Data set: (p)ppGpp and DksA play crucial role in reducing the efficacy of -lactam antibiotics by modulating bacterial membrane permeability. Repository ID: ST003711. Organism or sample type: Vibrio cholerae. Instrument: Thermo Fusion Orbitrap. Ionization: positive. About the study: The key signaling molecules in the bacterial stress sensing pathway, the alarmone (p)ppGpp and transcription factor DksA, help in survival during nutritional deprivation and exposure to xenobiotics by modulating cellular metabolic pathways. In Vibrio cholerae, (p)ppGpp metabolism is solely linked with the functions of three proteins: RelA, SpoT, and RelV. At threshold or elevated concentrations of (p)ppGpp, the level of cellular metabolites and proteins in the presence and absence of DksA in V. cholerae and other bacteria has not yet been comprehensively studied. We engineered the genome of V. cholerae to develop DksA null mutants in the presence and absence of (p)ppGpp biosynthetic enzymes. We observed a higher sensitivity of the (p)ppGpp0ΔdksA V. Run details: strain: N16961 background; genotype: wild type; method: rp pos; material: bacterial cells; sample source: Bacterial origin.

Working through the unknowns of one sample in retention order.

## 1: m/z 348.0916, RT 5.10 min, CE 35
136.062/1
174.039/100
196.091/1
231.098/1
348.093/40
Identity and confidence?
Ion formula probably C12H15N5NaO6+. Another ion of the same compound would help confirm this.
Peak formulas, by exact mass: 174.039 C5H5N5NaO+; 348.093 C12H15N5NaO6+ precursor

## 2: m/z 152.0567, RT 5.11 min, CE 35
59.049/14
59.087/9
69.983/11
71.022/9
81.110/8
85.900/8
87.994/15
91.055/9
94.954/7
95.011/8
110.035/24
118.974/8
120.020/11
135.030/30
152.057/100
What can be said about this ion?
Composition C5H6N5O+; not identified further.

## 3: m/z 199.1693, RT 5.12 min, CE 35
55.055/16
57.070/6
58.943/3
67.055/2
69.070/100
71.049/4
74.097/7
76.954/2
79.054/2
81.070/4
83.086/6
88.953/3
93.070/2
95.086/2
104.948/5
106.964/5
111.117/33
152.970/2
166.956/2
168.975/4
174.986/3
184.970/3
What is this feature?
Ion C12H23O2+, likely [M+H]+ of C12H22O2; structure open.
Peak formulas, by exact mass: 55.055 C4H7+; 57.070 C4H9+; 69.070 C5H9+; 83.086 C6H11+; 111.117 C8H15+ (C4H8O2 lost)

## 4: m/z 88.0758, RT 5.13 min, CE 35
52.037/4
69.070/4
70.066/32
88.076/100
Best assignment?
Ion C4H10NO+, likely [M+H]+ of C4H9NO; structure open.
Possible structures for C4H9NO [M+H]+ (probability): 2-(1-Aziridinyl)ethanol, OCCN1CC1 14%; (1-methylaziridin-2-yl)methanol, CN1CC1CO 5%; 1-(methylamino)prop-2-en-1-ol, C=CC(O)NC 4%; something else 77%
Peak formulas, by exact mass: 70.066 C4H8N+ (H2O lost); 88.076 C4H10NO+ precursor

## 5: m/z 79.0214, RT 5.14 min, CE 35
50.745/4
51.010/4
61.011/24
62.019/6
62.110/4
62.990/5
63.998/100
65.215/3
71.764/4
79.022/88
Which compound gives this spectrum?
Dimethyl sulfoxide, C[S+](C)[O-]; C2H6OS, [M+H]+. No standard was run.
Possible structures for C2H6OS [M+H]+ (probability): Dimethyl sulfoxide, C[S+](C)[O-] 90%; something else 10%
Peak formulas, by exact mass: 61.011 C2H5S+ (H2O lost); 62.990 CH3OS+ (CH4 lost); 79.022 C2H7OS+ precursor

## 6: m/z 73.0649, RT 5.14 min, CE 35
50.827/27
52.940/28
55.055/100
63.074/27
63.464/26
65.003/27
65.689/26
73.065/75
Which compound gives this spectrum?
Ion C4H9O+, likely [M+H]+ of C4H8O; structure open.

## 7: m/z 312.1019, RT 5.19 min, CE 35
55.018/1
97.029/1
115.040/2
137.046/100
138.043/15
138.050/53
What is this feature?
Ion C12H15N4O6+, likely [M+H]+ of C12H14N4O6; structure open. Class: Purine nucleosides. The selected precursor is its M+1 isotope peak.

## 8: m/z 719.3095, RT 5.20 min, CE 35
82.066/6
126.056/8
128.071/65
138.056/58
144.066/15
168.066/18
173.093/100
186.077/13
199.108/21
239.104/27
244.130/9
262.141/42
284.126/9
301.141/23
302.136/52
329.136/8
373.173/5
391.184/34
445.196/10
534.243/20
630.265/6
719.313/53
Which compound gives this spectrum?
Ion C29H47N6O15+, likely [M+H]+ of C29H46N6O15; structure open. Class: Carboxylic acids and derivatives.
Possible structures (probability): CC(=O)NC1C(O)OC(CO)C(O)C1OC(C)C(=O)NC(C)C(=O)NC(CCC(=O)NC(CCCC(N)C(=O)O)C(=O)NC(C)C(=O)O)C(=O)O as [M+H-H2O]+ 6%; CC(=O)NC1C2OCC(O2)C(O)C1OC(C)C(=O)NC(C)C(=O)NC(CCC(=O)NC(CCCC(N)C(=O)O)C(=O)NC(C)C(=O)O)C(=O)O as [M+H]+ (in silico) 6%; CC(=O)NC1C2OCC(O2)C(O)C1OC(C)C(=O)NC(C)C(=O)NC(CCC(=O)O)C(=O)NC(CCCC(N)C(=O)O)C(=O)NC(C)C(=O)O as [M+H]+ 3%; something else 85%
Peak formulas, by exact mass: 82.066 C5H8N+; 126.056 C6H8NO2+; 128.071 C6H10NO2+; 138.056 C7H8NO2+; 144.066 C6H10NO3+; 168.066 C8H10NO3+; 173.093 C7H13N2O3+; 186.077 C8H12NO4+; 199.108 C9H15N2O3+; 239.104 C11H15N2O4+; 244.130 C10H18N3O4+; 262.141 C10H20N3O5+; 284.126 C12H18N3O5+; 301.141 C13H21N2O6+; 302.136 C12H20N3O6+; 329.136 C14H21N2O7+; 630.265 C26H40N5O13+ (C3H7NO2 lost); 719.313 C29H47N6O15+ precursor

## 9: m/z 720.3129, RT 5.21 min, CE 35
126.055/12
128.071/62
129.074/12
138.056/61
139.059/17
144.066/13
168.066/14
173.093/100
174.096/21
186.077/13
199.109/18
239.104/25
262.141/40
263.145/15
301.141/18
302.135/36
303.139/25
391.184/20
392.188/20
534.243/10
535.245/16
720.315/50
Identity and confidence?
Ion C29H47N6O15+, likely [M+H]+ of C29H46N6O15; structure open. Class: Carboxylic acids and derivatives. The selected precursor is its M+1 isotope peak.

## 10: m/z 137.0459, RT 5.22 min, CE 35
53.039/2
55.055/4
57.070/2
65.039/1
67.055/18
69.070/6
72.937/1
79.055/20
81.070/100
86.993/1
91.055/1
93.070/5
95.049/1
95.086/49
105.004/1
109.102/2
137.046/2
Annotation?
Ion C5H5N4O+, likely [M+H]+ of C5H4N4O; structure open. Some main peaks are unassigned, so the spectrum may be mixed. The spectrum may be mixed.

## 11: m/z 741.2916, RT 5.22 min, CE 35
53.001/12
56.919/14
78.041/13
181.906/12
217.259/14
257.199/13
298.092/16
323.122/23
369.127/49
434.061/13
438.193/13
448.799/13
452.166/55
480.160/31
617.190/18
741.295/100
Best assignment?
Ion C29H46N6NaO15+, likely [M+Na]+ of C29H46N6O15; structure open. Class: Carboxylic acids and derivatives. Another ion of the same compound would help confirm this.
Peak formulas, by exact mass: 257.199 C12H25N4O2+; 741.295 C29H46N6NaO15+ precursor

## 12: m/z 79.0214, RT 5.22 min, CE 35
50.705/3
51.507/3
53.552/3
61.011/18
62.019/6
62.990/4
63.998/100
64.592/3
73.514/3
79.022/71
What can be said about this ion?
Dimethyl sulfoxide, C[S+](C)[O-]; C2H6OS, [M+H]+. No standard was run.
Possible structures for C2H6OS [M+H]+ (probability): Dimethyl sulfoxide, C[S+](C)[O-] 90%; something else 10%
Peak formulas, by exact mass: 61.011 C2H5S+ (H2O lost); 62.990 CH3OS+ (CH4 lost); 79.022 C2H7OS+ precursor

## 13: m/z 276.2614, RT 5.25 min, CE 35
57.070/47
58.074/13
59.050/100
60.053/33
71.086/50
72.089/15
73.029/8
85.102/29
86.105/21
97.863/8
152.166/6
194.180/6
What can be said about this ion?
Ion C16H35O3+, likely [M+H]+ of C16H34O3; structure open. The selected precursor is its M+1 isotope peak.

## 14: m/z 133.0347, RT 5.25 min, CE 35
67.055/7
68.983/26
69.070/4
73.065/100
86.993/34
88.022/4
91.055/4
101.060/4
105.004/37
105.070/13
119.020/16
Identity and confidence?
Reads as magnesium adduct ion (MgC3H9O4+). The spectrum may be mixed.

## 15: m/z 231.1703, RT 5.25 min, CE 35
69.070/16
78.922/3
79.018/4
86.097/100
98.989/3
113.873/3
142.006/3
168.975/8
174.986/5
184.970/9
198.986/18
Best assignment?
Ion formula probably C11H23N2O3+. Class: Carboxylic acids and derivatives.
Possible structures for C11H22N2O3 [M+H]+ (probability): Leucylvaline, CC(C)CC(N)C(=O)NC(C(=O)O)C(C)C 11%; something else 89%
Peak formulas, by exact mass: 69.070 C5H9+; 86.097 C5H12N+

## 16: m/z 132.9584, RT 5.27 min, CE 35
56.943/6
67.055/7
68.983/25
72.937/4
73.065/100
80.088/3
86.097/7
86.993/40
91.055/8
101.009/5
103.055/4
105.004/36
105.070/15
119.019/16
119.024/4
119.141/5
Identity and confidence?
No confident formula. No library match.

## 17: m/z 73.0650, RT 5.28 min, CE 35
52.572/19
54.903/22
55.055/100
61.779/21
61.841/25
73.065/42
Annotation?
Ion C4H9O+, likely [M+H]+ of C4H8O; structure open. A better scan would help confirm this.
Possible structures for C4H8O [M+H]+ (probability): Butanone, CCC(C)=O 14%; Butanal, CCCC=O 14%; 2-methylpropanal, CC(C)C=O 12%; something else 60%
Peak formulas, by exact mass: 55.055 C4H7+ (H2O lost); 73.065 C4H9O+ precursor

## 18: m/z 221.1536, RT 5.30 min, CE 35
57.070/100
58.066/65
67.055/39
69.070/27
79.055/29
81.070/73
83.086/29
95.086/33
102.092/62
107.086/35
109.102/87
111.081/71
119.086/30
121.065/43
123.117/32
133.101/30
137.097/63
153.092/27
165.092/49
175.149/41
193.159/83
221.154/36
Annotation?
The ion at 111.081 would be the monomer if this is a proton-bound dimer. Neutral losses: CO to 193.159, CH2O2 to 175.149, C4H8 to 165.092, C5H8 to 153.092. Low-mass fragments fit 137.097 C9H13O+, 133.101 C10H13+, 123.117 C9H15+, 121.065 C8H9O+, 119.086 C9H11+, 111.081 C7H11O+, 109.102 C8H13+, 107.086 C8H11+, 95.086 C7H11+, 83.086 C6H11+, 81.070 C6H9+, 79.055 C6H7+, 69.070 C5H9+, 67.055 C5H7+, 58.066 C3H8N+, 57.070 C4H9+. No confident formula. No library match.

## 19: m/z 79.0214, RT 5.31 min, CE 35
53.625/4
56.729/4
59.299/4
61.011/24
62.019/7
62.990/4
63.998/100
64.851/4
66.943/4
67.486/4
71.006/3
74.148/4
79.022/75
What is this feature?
Likely Dimethyl sulfoxide, C[S+](C)[O-] (C2H6OS, [M+H]+). A better scan would help confirm this.
Possible structures for C2H6OS [M+H]+ (probability): Dimethyl sulfoxide, C[S+](C)[O-] 84%; something else 16%
Peak formulas, by exact mass: 61.011 C2H5S+ (H2O lost); 62.990 CH3OS+ (CH4 lost); 79.022 C2H7OS+ precursor

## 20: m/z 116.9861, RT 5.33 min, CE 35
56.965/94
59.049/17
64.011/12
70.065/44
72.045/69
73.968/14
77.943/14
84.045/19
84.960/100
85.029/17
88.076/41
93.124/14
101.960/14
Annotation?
Likely inorganic or metal-containing ion. A better scan would help confirm this.

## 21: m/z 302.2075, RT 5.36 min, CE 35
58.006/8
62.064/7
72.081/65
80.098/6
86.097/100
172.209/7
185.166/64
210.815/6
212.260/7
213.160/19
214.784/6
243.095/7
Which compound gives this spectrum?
[M+H]+ of C14H27N3O4; a weak lead is Ile-Val-Ala, CCC(C)C(N)C(=O)NC(C(=O)NC(C)C(=O)O)C(C)C or something close to it.
Possible structures for C14H27N3O4 [M+H]+ (probability): Ile-Val-Ala, CCC(C)C(N)C(=O)NC(C(=O)NC(C)C(=O)O)C(C)C 24%; Val-Ile-Ala, CCC(C)C(NC(=O)C(N)C(C)C)C(=O)NC(C)C(=O)O 4%; Leu-Val-Ala, CC(C)CC(N)C(=O)NC(C(=O)NC(C)C(=O)O)C(C)C 3%; something else 69%
Peak formulas, by exact mass: 72.081 C4H10N+; 86.097 C5H12N+; 185.166 C10H21N2O+; 213.160 C11H21N2O2+ (C3H7NO2 lost)

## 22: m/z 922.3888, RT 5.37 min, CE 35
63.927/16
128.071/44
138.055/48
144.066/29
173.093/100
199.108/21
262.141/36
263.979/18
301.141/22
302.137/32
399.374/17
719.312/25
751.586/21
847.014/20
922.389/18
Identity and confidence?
Likely (NAG)(anNAM)-AemA, CC(=O)NC1C(OC2C3COC(O3)C(NC(C)=O)C2OC(C)C(=O)NC(C)C(=O)NC(CCC(=O)NC(CCCC(N)C(=O)O)C(=O)NC(C)C(=O)O)C(=O)O)OC(CO)C(O)C1O or a close isomer (C37H59N7O20, [M+H]+). Class: Carboxylic acids and derivatives.
Possible structures for C37H59N7O20 [M+H]+ (probability): (NAG)(anNAM)-AemA, CC(=O)NC1C(OC2C3COC(O3)C(NC(C)=O)C2OC(C)C(=O)NC(C)C(=O)NC(CCC(=O)NC(CCCC(N)C(=O)O)C(=O)NC(C)C(=O)O)C(=O)O)OC(CO)C(O)C1O 23%; CC(=O)NC1C(OC2C3COC(O3)C(NC(C)=O)C2OC(C)C(=O)NC(C)C(=O)NC(CCC(=O)O)C(=O)NC(CCCC(N)C(=O)O)C(=O)NC(C)C(=O)O)OC(CO)C(O)C1O 4%; something else 73%
Peak formulas, by exact mass: 128.071 C6H10NO2+; 138.055 C7H8NO2+; 144.066 C6H10NO3+; 173.093 C7H13N2O3+; 199.108 C9H15N2O3+; 262.141 C10H20N3O5+; 301.141 C13H21N2O6+; 922.389 C37H60N7O20+ precursor
